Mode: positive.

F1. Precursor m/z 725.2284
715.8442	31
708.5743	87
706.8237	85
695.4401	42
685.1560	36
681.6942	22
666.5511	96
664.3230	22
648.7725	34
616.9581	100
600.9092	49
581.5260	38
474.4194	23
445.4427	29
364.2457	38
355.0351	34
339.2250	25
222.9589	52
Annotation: Tentative composition C33H41O18+. Much of the strong signal is not assigned to this ion. Retention time: 1294 s.

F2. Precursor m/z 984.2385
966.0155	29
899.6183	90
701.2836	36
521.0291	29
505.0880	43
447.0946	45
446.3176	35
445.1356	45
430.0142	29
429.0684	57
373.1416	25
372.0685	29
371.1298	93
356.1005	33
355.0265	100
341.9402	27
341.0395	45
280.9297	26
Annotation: Likely siloxane background ion. A better scan would help confirm this. Retention time: 1299 s.

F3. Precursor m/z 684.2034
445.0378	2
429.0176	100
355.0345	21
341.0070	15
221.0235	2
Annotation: Likely siloxane background ion. A better scan would help confirm this. Retention time: 1301 s.

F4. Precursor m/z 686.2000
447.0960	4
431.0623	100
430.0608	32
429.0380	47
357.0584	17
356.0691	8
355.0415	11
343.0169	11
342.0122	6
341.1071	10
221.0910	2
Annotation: Likely siloxane background ion. A better scan would help confirm this. Retention time: 1301 s.

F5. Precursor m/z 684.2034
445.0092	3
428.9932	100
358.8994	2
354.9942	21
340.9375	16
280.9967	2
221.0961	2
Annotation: Likely siloxane background ion. A better scan would help confirm this. Retention time: 1311 s.

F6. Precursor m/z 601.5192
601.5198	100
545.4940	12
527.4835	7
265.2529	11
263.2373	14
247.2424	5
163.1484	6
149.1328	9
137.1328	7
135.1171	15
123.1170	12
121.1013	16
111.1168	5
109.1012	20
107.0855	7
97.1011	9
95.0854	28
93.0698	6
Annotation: Tentative composition C39H69O4+. Retention time: 1339 s.
Peak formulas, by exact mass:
- 93.0698 C7H9+
- 95.0854 C7H11+
- 97.1011 C7H13+
- 107.0855 C8H11+
- 109.1012 C8H13+
- 111.1168 C8H15+
- 121.1013 C9H13+
- 123.1170 C9H15+
- 135.1171 C10H15+
- 137.1328 C10H17+
- 149.1328 C11H17+
- 163.1484 C12H19+
- 247.2424 C18H31+
- 263.2373 C18H31O+
- 265.2529 C18H33O+
- 527.4835 C36H63O2+
- 545.4940 C36H65O3+
- 601.5198 precursor

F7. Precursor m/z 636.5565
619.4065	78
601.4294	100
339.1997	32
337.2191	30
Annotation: Tentative composition C39H74NO5+. A better scan would help confirm this. Much of the strong signal is not assigned to this ion. Retention time: 1347 s.

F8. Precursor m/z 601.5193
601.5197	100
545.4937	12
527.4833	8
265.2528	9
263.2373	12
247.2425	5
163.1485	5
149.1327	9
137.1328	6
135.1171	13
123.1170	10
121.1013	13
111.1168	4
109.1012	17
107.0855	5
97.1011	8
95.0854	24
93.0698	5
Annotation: Tentative composition C39H69O4+. Retention time: 1347 s.
Peak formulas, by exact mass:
- 93.0698 C7H9+
- 95.0854 C7H11+
- 97.1011 C7H13+
- 107.0855 C8H11+
- 109.1012 C8H13+
- 111.1168 C8H15+
- 121.1013 C9H13+
- 123.1170 C9H15+
- 135.1171 C10H15+
- 137.1328 C10H17+
- 149.1327 C11H17+
- 163.1485 C12H19+
- 247.2425 C18H31+
- 263.2373 C18H31O+
- 265.2528 C18H33O+
- 527.4833 C36H63O2+
- 545.4937 C36H65O3+
- 601.5197 precursor

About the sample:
Organism: Homo sapiens
Acquired on: LTQ Velos ETD
Sample metadata: material: blood plasma; clinical group: undiagnosed disease network participant (proband or relative); method: LC-MS/MS lipidomics, positive mode
Data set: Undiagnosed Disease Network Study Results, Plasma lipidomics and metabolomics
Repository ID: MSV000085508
